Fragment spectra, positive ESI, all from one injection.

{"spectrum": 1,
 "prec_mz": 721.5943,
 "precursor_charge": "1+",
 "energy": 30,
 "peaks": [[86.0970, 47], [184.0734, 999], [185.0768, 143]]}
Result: Ion formula C40H83NO7P+; adduct and structure open. Likely class: Glycerophospholipids. What was isolated is the M+1 isotope of that ion. Estimated probability 0.98. Observed at 20.8 min.

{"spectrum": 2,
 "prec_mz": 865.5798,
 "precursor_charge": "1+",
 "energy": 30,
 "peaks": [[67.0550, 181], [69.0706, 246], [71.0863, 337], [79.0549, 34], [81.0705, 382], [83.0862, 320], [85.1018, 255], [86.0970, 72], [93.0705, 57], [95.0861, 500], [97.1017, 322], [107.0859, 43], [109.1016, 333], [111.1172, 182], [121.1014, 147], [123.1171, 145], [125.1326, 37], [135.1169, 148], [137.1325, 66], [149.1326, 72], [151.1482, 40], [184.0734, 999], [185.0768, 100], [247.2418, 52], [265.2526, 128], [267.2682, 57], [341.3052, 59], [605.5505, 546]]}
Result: Small ions: 149.1326 C11H17+, 137.1325 C10H17+, 135.1169 C10H15+, 123.1171 C9H15+, 121.1014 C9H13+, 111.1172 C8H15+, 109.1016 C8H13+, 97.1017 C7H13+, 95.0861 C7H11+, 93.0705 C7H9+, 86.0970 C5H12N+, 85.1018 C6H13+, 83.0862 C6H11+, 81.0705 C6H9+, 71.0863 C5H11+, 69.0706 C5H9+, 67.0550 C5H7+. Formula: undetermined. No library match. Observed at 20.9 min.

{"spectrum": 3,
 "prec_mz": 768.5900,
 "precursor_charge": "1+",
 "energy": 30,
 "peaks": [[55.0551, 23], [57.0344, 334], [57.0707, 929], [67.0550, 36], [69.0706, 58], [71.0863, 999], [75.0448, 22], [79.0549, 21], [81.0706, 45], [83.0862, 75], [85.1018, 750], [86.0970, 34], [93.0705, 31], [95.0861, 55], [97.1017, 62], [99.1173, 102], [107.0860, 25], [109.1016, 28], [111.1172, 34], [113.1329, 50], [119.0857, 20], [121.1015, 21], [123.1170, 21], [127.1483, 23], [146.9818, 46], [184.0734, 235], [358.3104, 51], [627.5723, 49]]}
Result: Small ions: 113.1329 C8H17+, 99.1173 C7H15+, 97.1017 C7H13+, 95.0861 C7H11+, 85.1018 C6H13+, 83.0862 C6H11+, 71.0863 C5H11+, 69.0706 C5H9+, 57.0707 C4H9+, 57.0344 C3H5O+. Formula: undetermined. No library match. Observed at 21.5 min.

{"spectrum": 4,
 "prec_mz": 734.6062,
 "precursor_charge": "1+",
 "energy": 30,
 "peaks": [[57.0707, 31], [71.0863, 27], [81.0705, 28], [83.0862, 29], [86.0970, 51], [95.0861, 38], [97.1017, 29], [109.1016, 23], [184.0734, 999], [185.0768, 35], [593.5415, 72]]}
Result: Likely the lipid PC O-33:0 (C41H84NO7P, [M+H]+). Estimated probability 0.77. The spectrum may be mixed. Observed at 21.5 min.
Assigned peaks: 184.0734: C5H15NO4P+ | 86.0970: C5H12N+

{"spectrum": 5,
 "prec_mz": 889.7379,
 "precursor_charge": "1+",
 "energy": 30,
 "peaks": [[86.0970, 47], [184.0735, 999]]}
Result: C50H102N2O8P+; most likely C50H98NO8P as [M+NH4]+. No structure assigned. Likely class: Glycerophospholipids. Estimated probability 0.87. Observed at 21.6 min.
Assigned peaks: 184.0735: C5H15NO4P+ | 86.0970: C5H12N+

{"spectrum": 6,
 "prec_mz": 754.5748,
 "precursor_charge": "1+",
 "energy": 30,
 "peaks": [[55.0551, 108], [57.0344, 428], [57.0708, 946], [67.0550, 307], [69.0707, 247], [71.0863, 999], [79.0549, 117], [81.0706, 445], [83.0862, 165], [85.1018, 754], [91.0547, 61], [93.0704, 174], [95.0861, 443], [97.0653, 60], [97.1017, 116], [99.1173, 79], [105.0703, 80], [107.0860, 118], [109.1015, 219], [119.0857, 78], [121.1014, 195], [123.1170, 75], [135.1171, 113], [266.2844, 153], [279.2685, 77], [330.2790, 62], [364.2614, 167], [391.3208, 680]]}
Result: C43H81NO7P+; most likely C43H80NO7P as [M+H]+. No structure assigned. Likely class: Glycerophospholipids. Estimated probability 0.74. Observed at 21.7 min.
Assigned peaks: 391.3208: C25H43O3+ | 364.2614: C18H39NO4P+ | 330.2790: C22H36NO+ | 279.2685: C19H35O+ | 266.2844: C18H36N+ | 135.1171: C10H15+ | 123.1170: C9H15+ | 121.1014: C9H13+ | 119.0857: C9H11+ | 109.1015: C8H13+ | 107.0860: C8H11+ | 105.0703: C8H9+ | 99.1173: C7H15+ | 97.1017: C7H13+ | 97.0653: C6H9O+ | 95.0861: C7H11+ | 93.0704: C7H9+ | 91.0547: C7H7+ | 85.1018: C6H13+ | 83.0862: C6H11+ | 81.0706: C6H9+ | 79.0549: C6H7+ | 71.0863: C5H11+ | 69.0707: C5H9+ | 67.0550: C5H7+ | 57.0708: C4H9+ | 57.0344: C3H5O+ | 55.0551: C4H7+

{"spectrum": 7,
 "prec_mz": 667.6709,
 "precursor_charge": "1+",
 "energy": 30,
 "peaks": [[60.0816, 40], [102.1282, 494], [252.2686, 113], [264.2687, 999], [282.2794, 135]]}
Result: A weak lead: Cer 42:1;O2, C42H83NO3, [M+NH4]+. Estimated probability 0.55. Observed at 21.7 min.
Assigned peaks: 282.2794: C18H36NO+ | 264.2687: C18H34N+ | 252.2686: C17H34N+ | 102.1282: C6H16N+ | 60.0816: C3H10N+

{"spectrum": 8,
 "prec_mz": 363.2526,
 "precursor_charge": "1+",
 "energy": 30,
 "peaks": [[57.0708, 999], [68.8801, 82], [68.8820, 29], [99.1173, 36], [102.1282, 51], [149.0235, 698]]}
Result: Tentative composition C22H35O4+. The call may need more than this one scan. Estimated probability 0.71. Observed at 21.8 min.
Candidates for C22H34O4 [M+H]+, with the chance of each: Diisoheptyl phthalate, CC(C)CCCCOC(=O)c1ccccc1C(=O)OCCCCC(C)C, p=0.18 | Diheptyl phthalate, CCCCCCCOC(=O)c1ccccc1C(=O)OCCCCCCC, p=0.10 | not listed, p=0.72
Assigned peaks: 149.0235: C8H5O3+ | 57.0708: C4H9+

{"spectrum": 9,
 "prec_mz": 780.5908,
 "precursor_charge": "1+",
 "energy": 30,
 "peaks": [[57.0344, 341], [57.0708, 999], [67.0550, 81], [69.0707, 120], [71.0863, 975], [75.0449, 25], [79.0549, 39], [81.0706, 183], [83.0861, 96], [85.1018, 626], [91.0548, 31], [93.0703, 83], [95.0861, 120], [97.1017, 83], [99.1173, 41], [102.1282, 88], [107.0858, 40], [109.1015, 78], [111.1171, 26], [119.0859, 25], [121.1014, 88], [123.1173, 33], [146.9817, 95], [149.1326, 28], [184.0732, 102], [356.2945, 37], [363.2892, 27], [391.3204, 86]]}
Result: C45H83NO7P+; most likely C45H82NO7P as [M+H]+. No structure assigned. Likely class: Glycerophospholipids. Estimated probability 0.80. Observed at 21.8 min.
Assigned peaks: 391.3204: C25H43O3+ | 184.0732: C5H15NO4P+ | 121.1014: C9H13+ | 109.1015: C8H13+ | 107.0858: C8H11+ | 102.1282: C6H16N+ | 99.1173: C7H15+ | 97.1017: C7H13+ | 95.0861: C7H11+ | 93.0703: C7H9+ | 85.1018: C6H13+ | 83.0861: C6H11+ | 81.0706: C6H9+ | 71.0863: C5H11+ | 69.0707: C5H9+ | 67.0550: C5H7+ | 57.0708: C4H9+ | 57.0344: C3H5O+

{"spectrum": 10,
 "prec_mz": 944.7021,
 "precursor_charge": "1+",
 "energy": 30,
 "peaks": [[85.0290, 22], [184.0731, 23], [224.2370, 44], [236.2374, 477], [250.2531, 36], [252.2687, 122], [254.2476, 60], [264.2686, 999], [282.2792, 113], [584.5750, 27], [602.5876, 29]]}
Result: A weak lead: Hex2Cer 40:2;O2, C52H97NO13, [M+H]+. Estimated probability 0.68. Observed at 21.8 min.
Assigned peaks: 282.2792: C18H36NO+ | 264.2686: C18H34N+ | 254.2476: C16H32NO+ | 252.2687: C17H34N+ | 236.2374: C16H30N+ | 224.2370: C15H30N+

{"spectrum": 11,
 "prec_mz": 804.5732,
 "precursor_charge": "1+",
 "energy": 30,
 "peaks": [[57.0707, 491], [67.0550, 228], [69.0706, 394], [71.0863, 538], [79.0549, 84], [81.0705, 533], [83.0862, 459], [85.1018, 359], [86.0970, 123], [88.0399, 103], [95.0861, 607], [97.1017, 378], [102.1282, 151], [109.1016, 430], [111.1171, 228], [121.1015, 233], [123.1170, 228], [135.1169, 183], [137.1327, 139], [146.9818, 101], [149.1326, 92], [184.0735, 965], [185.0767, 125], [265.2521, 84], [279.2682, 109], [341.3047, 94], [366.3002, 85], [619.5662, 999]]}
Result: Small ions: 149.1326 C11H17+, 137.1327 C10H17+, 135.1169 C10H15+, 123.1170 C9H15+, 121.1015 C9H13+, 111.1171 C8H15+, 109.1016 C8H13+, 102.1282 C6H16N+, 97.1017 C7H13+, 95.0861 C7H11+, 88.0399 C3H6NO2+, 86.0970 C5H12N+, 85.1018 C6H13+, 83.0862 C6H11+, 81.0705 C6H9+, 79.0549 C6H7+, 71.0863 C5H11+, 69.0706 C5H9+, 67.0550 C5H7+, 57.0707 C4H9+. Formula: undetermined. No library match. Observed at 21.9 min.

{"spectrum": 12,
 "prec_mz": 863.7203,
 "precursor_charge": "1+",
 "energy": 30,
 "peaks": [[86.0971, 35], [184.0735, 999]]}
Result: Tentative composition C48H100N2O8P+. Likely class: Glycerophospholipids. Estimated probability 0.84. Observed at 22.0 min.
Assigned peaks: 184.0735: C5H15NO4P+

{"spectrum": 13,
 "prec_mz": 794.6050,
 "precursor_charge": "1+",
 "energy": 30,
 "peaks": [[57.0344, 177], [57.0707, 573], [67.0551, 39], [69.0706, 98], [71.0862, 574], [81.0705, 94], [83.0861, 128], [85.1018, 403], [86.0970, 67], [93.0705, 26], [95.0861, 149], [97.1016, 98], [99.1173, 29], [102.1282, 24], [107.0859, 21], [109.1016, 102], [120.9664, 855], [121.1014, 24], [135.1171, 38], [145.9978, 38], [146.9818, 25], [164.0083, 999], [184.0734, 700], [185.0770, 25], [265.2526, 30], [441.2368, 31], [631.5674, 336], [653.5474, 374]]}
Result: Tentative composition C46H85NO7P+. Estimated probability 0.56. Observed at 22.0 min.
Assigned peaks: 653.5474: C36H78O7P+ | 631.5674: C41H75O4+ | 184.0734: C5H15NO4P+ | 109.1016: C8H13+ | 97.1016: C7H13+ | 95.0861: C7H11+ | 86.0970: C5H12N+ | 85.1018: C6H13+ | 83.0861: C6H11+ | 81.0705: C6H9+ | 71.0862: C5H11+ | 69.0706: C5H9+ | 57.0707: C4H9+ | 57.0344: C3H5O+

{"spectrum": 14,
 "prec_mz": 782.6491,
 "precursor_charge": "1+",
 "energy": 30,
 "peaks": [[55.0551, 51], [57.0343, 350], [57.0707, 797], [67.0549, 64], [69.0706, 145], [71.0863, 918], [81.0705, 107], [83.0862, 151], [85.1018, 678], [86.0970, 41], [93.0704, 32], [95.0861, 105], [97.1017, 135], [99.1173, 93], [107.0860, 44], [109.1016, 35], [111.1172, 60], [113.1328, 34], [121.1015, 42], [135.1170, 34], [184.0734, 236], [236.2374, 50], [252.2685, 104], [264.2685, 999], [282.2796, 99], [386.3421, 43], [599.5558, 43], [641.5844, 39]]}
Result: Small ions: 111.1172 C8H15+, 99.1173 C7H15+, 97.1017 C7H13+, 95.0861 C7H11+, 85.1018 C6H13+, 83.0862 C6H11+, 81.0705 C6H9+, 71.0863 C5H11+, 69.0706 C5H9+, 67.0549 C5H7+, 57.0707 C4H9+, 57.0343 C3H5O+. Formula: undetermined. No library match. The spectrum may be mixed. Observed at 22.2 min.

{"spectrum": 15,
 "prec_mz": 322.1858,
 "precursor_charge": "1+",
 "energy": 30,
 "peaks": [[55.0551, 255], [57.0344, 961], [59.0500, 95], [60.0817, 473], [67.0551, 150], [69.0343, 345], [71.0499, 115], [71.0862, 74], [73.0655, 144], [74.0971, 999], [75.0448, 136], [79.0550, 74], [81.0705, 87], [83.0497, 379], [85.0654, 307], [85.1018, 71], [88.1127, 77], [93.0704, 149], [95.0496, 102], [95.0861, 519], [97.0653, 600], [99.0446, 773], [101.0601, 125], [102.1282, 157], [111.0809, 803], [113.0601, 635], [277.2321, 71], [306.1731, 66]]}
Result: Tentative composition C14H28NO7+. Estimated probability 0.76. Observed at 22.3 min.
Assigned peaks: 113.0601: C6H9O2+ | 111.0809: C7H11O+ | 101.0601: C5H9O2+ | 99.0446: C5H7O2+ | 97.0653: C6H9O+ | 95.0861: C7H11+ | 95.0496: C6H7O+ | 93.0704: C7H9+ | 85.1018: C6H13+ | 85.0654: C5H9O+ | 83.0497: C5H7O+ | 81.0705: C6H9+ | 79.0550: C6H7+ | 75.0448: C3H7O2+ | 73.0655: C4H9O+ | 71.0862: C5H11+ | 71.0499: C4H7O+ | 69.0343: C4H5O+ | 67.0551: C5H7+ | 59.0500: C3H7O+ | 57.0344: C3H5O+ | 55.0551: C4H7+

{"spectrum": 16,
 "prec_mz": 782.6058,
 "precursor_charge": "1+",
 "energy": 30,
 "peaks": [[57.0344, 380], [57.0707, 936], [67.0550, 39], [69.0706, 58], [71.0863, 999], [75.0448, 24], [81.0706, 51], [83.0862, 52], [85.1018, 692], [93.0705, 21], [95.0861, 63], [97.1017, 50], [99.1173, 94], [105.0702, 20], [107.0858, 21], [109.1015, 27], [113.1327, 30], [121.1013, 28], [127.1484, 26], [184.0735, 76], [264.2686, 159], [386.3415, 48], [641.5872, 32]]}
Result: Tentative composition C45H85NO7P+. The call may need more than this one scan. Estimated probability 0.73. Observed at 22.3 min.
Assigned peaks: 386.3415: C26H44NO+ | 264.2686: C18H34N+ | 184.0735: C5H15NO4P+ | 99.1173: C7H15+ | 97.1017: C7H13+ | 95.0861: C7H11+ | 85.1018: C6H13+ | 83.0862: C6H11+ | 81.0706: C6H9+ | 71.0863: C5H11+ | 69.0706: C5H9+ | 57.0707: C4H9+ | 57.0344: C3H5O+

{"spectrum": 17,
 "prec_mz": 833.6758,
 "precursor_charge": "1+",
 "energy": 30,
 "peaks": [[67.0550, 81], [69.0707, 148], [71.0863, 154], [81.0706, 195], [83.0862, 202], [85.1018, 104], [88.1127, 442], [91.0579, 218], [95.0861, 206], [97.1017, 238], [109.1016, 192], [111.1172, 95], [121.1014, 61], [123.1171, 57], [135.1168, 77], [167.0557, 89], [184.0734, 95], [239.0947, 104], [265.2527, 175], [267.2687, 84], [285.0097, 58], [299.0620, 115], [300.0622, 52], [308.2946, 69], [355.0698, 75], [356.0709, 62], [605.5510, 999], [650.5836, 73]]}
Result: Small ions: 135.1168 C10H15+, 123.1171 C9H15+, 121.1014 C9H13+, 111.1172 C8H15+, 109.1016 C8H13+, 97.1017 C7H13+, 95.0861 C7H11+, 88.1127 C5H14N+, 85.1018 C6H13+, 83.0862 C6H11+, 81.0706 C6H9+, 71.0863 C5H11+, 69.0707 C5H9+, 67.0550 C5H7+. Formula: undetermined. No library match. Observed at 22.3 min.

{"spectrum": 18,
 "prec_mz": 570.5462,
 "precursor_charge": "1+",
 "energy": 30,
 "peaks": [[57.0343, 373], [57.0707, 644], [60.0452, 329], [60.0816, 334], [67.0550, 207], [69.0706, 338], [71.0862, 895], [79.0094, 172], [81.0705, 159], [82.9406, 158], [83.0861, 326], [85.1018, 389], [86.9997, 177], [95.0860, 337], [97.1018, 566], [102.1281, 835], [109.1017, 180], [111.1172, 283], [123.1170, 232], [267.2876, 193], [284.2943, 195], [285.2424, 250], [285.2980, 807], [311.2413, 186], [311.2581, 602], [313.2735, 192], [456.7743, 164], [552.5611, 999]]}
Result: Small ions: 123.1170 C9H15+, 111.1172 C8H15+, 109.1017 C8H13+, 102.1281 C6H16N+, 97.1018 C7H13+, 95.0860 C7H11+, 85.1018 C6H13+, 83.0861 C6H11+, 81.0705 C6H9+, 71.0862 C5H11+, 69.0706 C5H9+, 67.0550 C5H7+, 60.0816 C3H10N+, 60.0452 C2H6NO+, 57.0707 C4H9+, 57.0343 C3H5O+. Formula: undetermined. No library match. Observed at 22.4 min.

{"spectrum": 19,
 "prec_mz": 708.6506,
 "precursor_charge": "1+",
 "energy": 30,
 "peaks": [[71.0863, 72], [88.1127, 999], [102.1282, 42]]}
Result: Tentative composition C44H86NO5+. Estimated probability 0.67. Observed at 22.4 min.
Assigned peaks: 102.1282: C6H16N+ | 88.1127: C5H14N+ | 71.0863: C5H11+

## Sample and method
Species: Homo sapiens
Mass spectrometer: Thermo Q Exactive Orbitrap
Extract: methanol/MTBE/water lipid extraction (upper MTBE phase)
Material: pancreatic cancer cells
Strain: MiaPaCa-2
This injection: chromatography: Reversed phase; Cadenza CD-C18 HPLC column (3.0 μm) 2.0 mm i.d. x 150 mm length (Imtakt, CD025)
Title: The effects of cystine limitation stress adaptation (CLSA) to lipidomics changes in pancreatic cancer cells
